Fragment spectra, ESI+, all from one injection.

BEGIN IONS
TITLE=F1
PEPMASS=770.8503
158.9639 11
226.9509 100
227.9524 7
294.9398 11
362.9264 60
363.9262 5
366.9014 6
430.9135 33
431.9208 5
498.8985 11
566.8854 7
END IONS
Reads as salt cluster ion (C11H7O18F6Na10+). (p = 0.90). It comes off at 687 s.

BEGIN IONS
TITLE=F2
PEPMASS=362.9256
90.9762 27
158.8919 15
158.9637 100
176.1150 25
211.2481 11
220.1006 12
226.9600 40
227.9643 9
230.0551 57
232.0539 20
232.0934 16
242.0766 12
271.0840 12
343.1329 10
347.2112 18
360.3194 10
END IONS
Likely inorganic or metal-containing ion. This scan alone may not settle the call. (p = 0.73). It comes off at 685 s.

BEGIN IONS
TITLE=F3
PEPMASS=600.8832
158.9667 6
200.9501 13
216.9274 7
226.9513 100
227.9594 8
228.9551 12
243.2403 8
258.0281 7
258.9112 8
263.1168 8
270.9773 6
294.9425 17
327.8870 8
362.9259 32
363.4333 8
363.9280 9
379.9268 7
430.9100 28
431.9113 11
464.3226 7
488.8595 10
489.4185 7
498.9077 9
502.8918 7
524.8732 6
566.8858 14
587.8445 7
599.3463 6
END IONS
Likely inorganic or metal-containing ion. (p = 0.80). It comes off at 677 s.

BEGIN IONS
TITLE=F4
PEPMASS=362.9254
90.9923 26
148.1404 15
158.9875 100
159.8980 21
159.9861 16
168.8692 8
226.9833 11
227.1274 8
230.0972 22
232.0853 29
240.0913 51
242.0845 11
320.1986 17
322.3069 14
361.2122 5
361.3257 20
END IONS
Likely inorganic or metal-containing ion. This scan alone may not settle the call. (p = 0.68). It comes off at 719 s.

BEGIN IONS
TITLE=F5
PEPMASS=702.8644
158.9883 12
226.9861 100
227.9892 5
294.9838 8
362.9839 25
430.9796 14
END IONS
Reads as salt cluster ion (C7H14O21P2Na9+). This scan alone may not settle the call. (p = 0.67). It comes off at 733 s.

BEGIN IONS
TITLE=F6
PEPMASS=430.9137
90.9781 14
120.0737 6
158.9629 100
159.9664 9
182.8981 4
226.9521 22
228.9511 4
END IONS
Reads as salt cluster ion (C6H6O12Na7+). (p = 0.84). It comes off at 691 s.

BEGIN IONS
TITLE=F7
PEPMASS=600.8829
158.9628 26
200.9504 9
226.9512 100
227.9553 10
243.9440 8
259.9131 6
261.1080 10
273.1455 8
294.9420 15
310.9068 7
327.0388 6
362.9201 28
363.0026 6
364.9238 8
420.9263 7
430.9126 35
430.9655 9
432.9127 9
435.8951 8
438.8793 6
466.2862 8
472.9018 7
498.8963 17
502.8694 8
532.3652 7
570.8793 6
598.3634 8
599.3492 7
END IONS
Likely inorganic or metal-containing ion. This scan alone may not settle the call. (p = 0.78). It comes off at 680 s.

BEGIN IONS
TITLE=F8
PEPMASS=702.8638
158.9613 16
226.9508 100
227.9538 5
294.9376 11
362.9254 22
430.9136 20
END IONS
Reads as salt cluster ion (C7H14O21P2Na9+). This scan alone may not settle the call. (p = 0.80). It comes off at 701 s.

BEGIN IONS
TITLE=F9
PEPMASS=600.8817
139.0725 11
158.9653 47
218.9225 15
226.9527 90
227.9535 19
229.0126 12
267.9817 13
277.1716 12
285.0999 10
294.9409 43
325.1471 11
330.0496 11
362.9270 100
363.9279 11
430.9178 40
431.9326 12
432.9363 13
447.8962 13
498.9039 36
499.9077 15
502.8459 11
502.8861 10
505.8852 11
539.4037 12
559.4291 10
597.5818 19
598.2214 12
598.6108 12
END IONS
Likely inorganic or metal-containing ion. This scan alone may not settle the call. (p = 0.78). It comes off at 673 s.

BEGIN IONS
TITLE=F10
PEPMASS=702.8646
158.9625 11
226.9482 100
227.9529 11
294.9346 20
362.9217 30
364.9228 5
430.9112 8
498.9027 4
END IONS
Reads as salt cluster ion (C7H14O21P2Na9+). (p = 0.82). It comes off at 667 s.

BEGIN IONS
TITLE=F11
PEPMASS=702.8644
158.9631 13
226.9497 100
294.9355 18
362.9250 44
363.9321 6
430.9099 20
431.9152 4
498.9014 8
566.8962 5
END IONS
Reads as salt cluster ion (C10H6O16F6Na9+). (p = 0.91). It comes off at 666 s.

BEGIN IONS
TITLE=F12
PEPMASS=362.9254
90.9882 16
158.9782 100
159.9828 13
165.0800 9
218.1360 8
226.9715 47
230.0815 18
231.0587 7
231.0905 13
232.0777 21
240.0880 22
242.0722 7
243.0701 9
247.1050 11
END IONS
Likely inorganic or metal-containing ion. This scan alone may not settle the call. (p = 0.71). It comes off at 718 s.

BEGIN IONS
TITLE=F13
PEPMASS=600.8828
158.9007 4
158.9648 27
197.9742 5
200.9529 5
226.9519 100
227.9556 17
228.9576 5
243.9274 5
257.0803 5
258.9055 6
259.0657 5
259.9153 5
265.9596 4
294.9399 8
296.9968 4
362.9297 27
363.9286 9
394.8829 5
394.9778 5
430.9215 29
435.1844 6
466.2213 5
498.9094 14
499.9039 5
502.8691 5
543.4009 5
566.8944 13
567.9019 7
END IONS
Likely inorganic or metal-containing ion. (p = 0.80). It comes off at 714 s.

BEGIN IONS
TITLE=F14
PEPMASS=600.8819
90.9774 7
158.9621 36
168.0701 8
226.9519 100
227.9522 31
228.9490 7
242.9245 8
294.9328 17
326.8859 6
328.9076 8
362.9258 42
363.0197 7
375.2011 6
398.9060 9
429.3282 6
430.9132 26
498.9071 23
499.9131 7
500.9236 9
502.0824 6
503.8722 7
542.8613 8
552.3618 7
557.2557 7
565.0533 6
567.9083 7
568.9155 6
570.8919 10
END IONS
Likely inorganic or metal-containing ion. (p = 0.80). It comes off at 713 s.

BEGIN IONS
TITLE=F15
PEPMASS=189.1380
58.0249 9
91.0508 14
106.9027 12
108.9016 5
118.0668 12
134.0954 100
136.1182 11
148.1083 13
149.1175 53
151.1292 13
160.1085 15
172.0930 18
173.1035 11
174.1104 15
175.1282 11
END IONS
Ion formula probably C12H17N2+. This scan alone may not settle the call. Some main peaks are unassigned, so the spectrum may be mixed. It comes off at 666 s.

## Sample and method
Study organism: Scleractinia
Instrument: maXis
Preparation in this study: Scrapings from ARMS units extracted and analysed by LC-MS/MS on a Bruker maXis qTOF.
Run details: method: maXis qTOF LC-MS; material: ARMS unit scrapings; setting: coral reef with pH gradient, Papua New Guinea
Dataset: Papua New Guinea pH gradient ARMS
Repository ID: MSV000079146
